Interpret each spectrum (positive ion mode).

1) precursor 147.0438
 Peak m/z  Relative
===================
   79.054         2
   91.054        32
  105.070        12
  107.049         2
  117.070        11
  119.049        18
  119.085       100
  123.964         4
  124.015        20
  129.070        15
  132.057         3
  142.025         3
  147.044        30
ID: The ion is C9H7O2+. Eluted at 94 s.

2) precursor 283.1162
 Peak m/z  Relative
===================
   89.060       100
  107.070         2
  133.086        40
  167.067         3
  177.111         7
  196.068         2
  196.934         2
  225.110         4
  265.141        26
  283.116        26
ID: Small ions: 133.086 C6H13O3+, 89.060 C4H9O2+. Formula: undetermined. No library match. Eluted at 94 s.

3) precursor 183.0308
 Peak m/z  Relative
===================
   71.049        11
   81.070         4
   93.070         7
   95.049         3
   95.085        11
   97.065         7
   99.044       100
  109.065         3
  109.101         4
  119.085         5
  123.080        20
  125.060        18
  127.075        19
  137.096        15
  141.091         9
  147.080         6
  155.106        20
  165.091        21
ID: Small ions: 71.049 C4H7O+. Formula: undetermined. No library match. Eluted at 94 s.

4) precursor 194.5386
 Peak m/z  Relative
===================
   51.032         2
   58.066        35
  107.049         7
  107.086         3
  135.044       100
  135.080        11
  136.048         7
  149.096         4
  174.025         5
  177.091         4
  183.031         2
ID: Formula: undetermined. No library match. Eluted at 96 s.

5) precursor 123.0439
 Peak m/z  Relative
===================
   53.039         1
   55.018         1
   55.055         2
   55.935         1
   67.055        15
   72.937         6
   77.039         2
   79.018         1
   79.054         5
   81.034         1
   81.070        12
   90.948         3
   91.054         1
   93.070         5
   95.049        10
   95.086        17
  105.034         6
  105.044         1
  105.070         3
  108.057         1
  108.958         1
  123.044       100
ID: C7H7O2+; most likely C7H6O2 as [M+H]+. No structure assigned. Eluted at 97 s.

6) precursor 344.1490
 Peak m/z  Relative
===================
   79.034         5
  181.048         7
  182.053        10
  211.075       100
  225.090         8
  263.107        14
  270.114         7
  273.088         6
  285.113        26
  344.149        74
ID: Ion formula probably C19H22NO5+. Eluted at 103 s.
Annotated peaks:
  344.149 C19H22NO5+ (precursor)
  285.113 C17H17O4+ loss of C2H5NO
  263.107 C18H15O2+ loss of CH7NO3
  225.090 C15H13O2+
  211.075 C14H11O2+

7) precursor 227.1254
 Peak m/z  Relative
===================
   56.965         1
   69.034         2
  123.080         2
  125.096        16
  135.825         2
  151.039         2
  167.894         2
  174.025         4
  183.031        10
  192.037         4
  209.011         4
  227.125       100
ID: Ion formula probably C10H20NaO4+. This ion alone may not settle the call. Eluted at 105 s.

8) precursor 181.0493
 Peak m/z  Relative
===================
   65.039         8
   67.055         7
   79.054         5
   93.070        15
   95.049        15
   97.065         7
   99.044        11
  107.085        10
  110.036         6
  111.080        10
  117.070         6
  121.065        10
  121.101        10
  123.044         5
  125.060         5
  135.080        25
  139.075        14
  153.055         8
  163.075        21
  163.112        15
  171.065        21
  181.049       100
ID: The ion is C9H9O4+. Eluted at 109 s.

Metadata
Source given for the study: environmental samples
Instrument: Q Exactive
Study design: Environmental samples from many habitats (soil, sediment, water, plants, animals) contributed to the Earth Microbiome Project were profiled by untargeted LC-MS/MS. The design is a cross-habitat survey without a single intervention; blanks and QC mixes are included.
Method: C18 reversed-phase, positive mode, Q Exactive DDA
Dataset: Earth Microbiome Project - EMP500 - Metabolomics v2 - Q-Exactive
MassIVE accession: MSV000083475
